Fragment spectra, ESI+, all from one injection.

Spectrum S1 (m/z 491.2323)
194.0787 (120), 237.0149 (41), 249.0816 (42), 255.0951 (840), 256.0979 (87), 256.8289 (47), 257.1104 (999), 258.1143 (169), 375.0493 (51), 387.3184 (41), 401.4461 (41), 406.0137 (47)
Best ion formula, uncertain: C24H35N4O5S+. It comes off at 98 s.
Peak formulas, by exact mass: 194.0787 C8H10N4O2+•; 255.0951 C15H15N2S+; 257.1104 C15H17N2S+

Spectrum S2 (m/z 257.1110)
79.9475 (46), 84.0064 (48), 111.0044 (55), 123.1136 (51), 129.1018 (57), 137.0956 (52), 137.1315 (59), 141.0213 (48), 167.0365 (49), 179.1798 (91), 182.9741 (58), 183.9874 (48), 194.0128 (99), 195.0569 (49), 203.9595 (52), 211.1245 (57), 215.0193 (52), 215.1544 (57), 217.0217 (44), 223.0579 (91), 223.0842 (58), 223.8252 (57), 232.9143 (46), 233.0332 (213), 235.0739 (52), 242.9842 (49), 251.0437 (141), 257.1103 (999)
Fragments with one fitting formula: 129.1018 C6H13N2O+. It comes off at 99 s.

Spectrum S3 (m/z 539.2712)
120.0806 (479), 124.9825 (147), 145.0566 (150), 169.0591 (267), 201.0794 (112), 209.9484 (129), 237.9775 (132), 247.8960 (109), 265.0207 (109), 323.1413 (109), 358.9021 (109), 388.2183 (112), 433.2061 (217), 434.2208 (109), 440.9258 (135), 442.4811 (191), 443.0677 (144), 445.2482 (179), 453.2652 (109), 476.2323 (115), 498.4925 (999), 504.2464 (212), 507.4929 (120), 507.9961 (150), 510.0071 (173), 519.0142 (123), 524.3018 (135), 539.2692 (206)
Fragments with one fitting formula: 120.0806 C8H10N+. Often a marker: 120.0806 (phenylalanine immonium); isomers are possible. It comes off at 137 s.

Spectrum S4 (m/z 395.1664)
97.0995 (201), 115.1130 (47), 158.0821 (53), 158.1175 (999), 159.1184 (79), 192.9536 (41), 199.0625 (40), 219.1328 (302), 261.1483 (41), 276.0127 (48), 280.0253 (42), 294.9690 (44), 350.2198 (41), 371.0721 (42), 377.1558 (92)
Tentatively CCCC(C)(COC(N)=O)COC(=O)NC1OC(C(=O)O)C(O)C(O)C1O (C15H26N2O10, [M+H]+). It comes off at 142 s.
Ranked candidates for C15H26N2O10 [M+H]+: CCCC(C)(COC(N)=O)COC(=O)NC1OC(C(=O)O)C(O)C(O)C1O (68%); something else (32%)
Peak formulas, by exact mass: 158.1175 C8H16NO2+; 219.1328 C9H19N2O4+ (C6H8O6 lost); 377.1558 C15H25N2O9+ (H2O lost)

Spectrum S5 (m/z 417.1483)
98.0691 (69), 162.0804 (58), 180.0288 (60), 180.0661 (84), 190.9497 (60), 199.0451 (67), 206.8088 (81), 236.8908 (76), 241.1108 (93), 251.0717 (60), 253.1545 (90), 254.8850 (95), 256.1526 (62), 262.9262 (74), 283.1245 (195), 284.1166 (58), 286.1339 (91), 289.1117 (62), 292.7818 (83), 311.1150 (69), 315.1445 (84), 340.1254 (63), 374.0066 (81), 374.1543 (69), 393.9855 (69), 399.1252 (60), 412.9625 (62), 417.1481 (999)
Best ion formula, uncertain: C15H26N2NaO10+. This ion alone may not settle the call. It comes off at 142 s.

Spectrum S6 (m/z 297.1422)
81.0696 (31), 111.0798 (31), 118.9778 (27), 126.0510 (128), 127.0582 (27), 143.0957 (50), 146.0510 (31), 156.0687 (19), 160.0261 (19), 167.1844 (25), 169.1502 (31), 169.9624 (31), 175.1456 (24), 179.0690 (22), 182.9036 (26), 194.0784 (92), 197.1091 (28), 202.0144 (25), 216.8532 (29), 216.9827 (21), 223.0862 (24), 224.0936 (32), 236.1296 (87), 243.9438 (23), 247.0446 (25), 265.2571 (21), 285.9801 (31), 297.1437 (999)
Fragments with one fitting formula: 111.0798 C7H11O+, 81.0696 C6H9+. It comes off at 166 s.

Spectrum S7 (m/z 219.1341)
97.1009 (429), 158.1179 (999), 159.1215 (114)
Tentatively Meprobamate, CCCC(C)(COC(N)=O)COC(N)=O (C9H18N2O4, [M+H]+). It comes off at 174 s.
Ranked candidates for C9H18N2O4 [M+H]+: Meprobamate, CCCC(C)(COC(N)=O)COC(N)=O (60%); [2-(carbamoyloxymethyl)-2-ethylbutyl] carbamate, CCC(CC)(COC(N)=O)COC(N)=O (6%); (5-carbamoyloxy-4,4-dimethylpentyl) carbamate, CC(C)(CCCOC(N)=O)COC(N)=O (3%); [2-(carbamoyloxymethyl)-3-methylpentyl] carbamate, CCC(C)C(COC(N)=O)COC(N)=O (3%); something else (28%)
Peak formulas, by exact mass: 97.1009 C7H13+ (C2H6N2O4 lost); 158.1179 C8H16NO2+ (CH3NO2 lost)

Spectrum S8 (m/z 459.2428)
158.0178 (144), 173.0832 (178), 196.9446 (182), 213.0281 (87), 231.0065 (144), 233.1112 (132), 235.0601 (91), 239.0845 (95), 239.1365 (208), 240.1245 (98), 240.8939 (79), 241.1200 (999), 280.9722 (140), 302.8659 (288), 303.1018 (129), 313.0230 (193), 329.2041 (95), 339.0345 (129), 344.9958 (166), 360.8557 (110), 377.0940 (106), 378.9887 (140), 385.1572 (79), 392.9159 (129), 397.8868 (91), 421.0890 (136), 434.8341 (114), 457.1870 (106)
Composition C18H36N4NaO8+; not identified further. This ion alone may not settle the call. Much of the strong signal is not assigned to this ion. It comes off at 176 s.

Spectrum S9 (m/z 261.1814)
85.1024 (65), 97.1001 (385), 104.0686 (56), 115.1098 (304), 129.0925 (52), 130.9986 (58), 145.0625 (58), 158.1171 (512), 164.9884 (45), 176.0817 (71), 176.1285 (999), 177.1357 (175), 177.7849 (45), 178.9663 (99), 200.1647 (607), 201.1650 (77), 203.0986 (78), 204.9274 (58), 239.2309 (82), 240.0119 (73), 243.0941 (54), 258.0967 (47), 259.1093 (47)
[M+H]+ of C12H24N2O4; probably Carisoprodol, CCCC(C)(COC(N)=O)COC(=O)NC(C)C or a near isomer. It comes off at 266 s.
Ranked candidates for C12H24N2O4 [M+H]+: Carisoprodol, CCCC(C)(COC(N)=O)COC(=O)NC(C)C (17%); something else (83%)
Peak formulas, by exact mass: 97.1001 C7H13+ (C5H12N2O4 lost); 158.1171 C8H16NO2+ (C4H9NO2 lost); 176.1285 C8H18NO3+ (C4H7NO lost); 200.1647 C11H22NO2+ (CH3NO2 lost)

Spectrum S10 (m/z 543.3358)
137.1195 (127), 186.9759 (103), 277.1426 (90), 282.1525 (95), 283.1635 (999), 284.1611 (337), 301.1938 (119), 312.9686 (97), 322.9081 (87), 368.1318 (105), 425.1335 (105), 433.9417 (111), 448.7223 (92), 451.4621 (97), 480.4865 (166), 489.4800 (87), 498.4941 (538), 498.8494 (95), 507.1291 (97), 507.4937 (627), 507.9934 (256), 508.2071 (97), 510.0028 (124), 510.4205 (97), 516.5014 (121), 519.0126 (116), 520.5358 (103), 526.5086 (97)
Composition C24H48N4NaO8+; not identified further. This ion alone may not settle the call. Much of the strong signal is not assigned to this ion. It comes off at 267 s.

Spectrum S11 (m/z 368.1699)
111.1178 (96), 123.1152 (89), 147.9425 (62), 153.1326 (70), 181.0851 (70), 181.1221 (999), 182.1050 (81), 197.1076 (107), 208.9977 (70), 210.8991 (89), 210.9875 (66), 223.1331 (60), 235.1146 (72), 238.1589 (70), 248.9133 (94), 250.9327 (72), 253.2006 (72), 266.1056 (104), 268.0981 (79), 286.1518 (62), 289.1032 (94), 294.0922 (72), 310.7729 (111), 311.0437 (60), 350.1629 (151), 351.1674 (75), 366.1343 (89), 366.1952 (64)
Tentative formulas, best first: C18H26NO7+ (23% of fragment height). It comes off at 268 s.

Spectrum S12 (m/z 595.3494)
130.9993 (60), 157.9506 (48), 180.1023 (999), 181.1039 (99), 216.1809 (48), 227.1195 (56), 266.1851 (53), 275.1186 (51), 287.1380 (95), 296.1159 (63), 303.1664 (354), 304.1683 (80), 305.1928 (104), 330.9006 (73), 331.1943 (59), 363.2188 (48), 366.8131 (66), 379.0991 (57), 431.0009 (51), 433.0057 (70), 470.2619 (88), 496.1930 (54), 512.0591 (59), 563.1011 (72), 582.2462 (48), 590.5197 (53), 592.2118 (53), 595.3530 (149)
Best ion formula, uncertain: C33H47N4O6+. It comes off at 335 s.
Peak formulas, by exact mass: 180.1023 C10H14NO2+; 266.1851 C14H24N3O2+; 287.1380 C16H19N2O3+; 303.1664 C12H23N4O5+; 595.3530 C33H47N4O6+ (precursor)

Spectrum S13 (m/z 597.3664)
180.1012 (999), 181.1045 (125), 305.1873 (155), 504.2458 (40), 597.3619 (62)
Tentatively Stercobilinogen, CCC1C(=O)NC(Cc2[nH]c(Cc3[nH]c(CC4NC(=O)C(C)C4CC)c(C)c3CCC(=O)O)c(CCC(=O)O)c2C)C1C (C33H48N4O6, [M+H]+). This scan alone may not settle the call. It comes off at 339 s.
Ranked candidates for C33H48N4O6 [M+H]+: Stercobilinogen, CCC1C(=O)NC(Cc2[nH]c(Cc3[nH]c(CC4NC(=O)C(C)C4CC)c(C)c3CCC(=O)O)c(CCC(=O)O)c2C)C1C (57%); something else (43%)
Peak formulas, by exact mass: 180.1012 C10H14NO2+; 305.1873 C20H23N3+•; 597.3619 C33H49N4O6+ (precursor)

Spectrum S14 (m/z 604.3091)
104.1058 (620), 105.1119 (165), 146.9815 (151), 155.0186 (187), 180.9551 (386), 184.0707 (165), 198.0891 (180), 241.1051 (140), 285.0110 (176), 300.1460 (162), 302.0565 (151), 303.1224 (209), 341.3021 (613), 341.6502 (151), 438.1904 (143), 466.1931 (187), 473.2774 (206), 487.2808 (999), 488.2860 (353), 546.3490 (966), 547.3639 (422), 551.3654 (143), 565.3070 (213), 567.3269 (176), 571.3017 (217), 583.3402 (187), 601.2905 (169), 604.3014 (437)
Unassigned. It comes off at 495 s.

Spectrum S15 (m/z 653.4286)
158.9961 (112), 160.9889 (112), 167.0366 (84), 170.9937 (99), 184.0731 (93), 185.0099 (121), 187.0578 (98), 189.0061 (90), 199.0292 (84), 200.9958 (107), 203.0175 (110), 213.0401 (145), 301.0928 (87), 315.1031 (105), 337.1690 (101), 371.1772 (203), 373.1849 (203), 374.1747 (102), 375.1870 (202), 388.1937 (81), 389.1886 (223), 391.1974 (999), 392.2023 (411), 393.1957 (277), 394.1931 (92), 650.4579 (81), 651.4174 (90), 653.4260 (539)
Not annotated. It comes off at 704 s.

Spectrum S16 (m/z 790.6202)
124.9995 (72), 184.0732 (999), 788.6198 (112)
Best ion formula, uncertain: C44H87NO8P+. What was isolated is the M+2 isotope of that ion. It comes off at 788 s.

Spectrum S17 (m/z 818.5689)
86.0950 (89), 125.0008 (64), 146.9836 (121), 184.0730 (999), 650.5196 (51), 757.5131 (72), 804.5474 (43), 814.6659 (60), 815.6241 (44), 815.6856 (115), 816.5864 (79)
Best ion formula, uncertain: C47H81NO8P+. It comes off at 849 s.
Peak formulas, by exact mass: 146.9836 C4H4O4P+; 184.0730 C5H15NO4P+; 757.5131 C45H74O7P+ (C2H7NO lost)

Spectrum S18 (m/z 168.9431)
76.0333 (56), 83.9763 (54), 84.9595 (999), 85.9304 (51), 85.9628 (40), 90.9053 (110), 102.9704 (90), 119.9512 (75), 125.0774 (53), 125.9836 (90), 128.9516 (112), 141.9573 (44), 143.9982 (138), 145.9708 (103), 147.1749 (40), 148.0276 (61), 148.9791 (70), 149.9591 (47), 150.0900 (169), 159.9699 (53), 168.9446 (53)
Reads as inorganic or metal-containing ion. It comes off at 898 s.

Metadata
Sample origin: Homo sapiens
MS platform: maXis 4G
Preparation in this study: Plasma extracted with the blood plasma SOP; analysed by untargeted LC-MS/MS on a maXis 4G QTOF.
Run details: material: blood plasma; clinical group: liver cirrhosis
Data set: Nobel twin study blood plasma
